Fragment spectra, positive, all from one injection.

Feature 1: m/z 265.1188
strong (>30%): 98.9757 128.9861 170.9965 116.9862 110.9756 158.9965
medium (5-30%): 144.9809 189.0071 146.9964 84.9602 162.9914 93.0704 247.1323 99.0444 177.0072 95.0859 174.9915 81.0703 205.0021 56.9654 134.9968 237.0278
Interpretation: The ion is C13H17N2O4+. This scan alone may not settle the call. Some main peaks are unassigned, so the spectrum may be mixed. tR 28 s.

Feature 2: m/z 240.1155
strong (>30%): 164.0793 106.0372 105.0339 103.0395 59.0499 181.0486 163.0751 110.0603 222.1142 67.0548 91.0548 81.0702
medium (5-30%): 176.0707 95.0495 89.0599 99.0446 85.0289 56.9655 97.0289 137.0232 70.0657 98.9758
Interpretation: Reads as metal adduct ion. This scan alone may not settle the call. Confidence 0.69. tR 28 s.

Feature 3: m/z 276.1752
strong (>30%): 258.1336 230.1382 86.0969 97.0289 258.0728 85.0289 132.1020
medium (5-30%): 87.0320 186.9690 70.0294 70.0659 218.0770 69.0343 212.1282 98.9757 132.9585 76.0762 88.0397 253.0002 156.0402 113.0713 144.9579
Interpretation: Reads as inorganic or metal-containing ion. This scan alone may not settle the call. Confidence 0.78. tR 28 s.

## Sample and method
Source given for the study: chemicals
MS platform: Q Exactive Plus
This injection: time: 10080 min; setting: Floor surface; dose: 1 uM; material: phenylacetyl L-glutamine
Title: Swabbing Project Massive Documents data
Tags: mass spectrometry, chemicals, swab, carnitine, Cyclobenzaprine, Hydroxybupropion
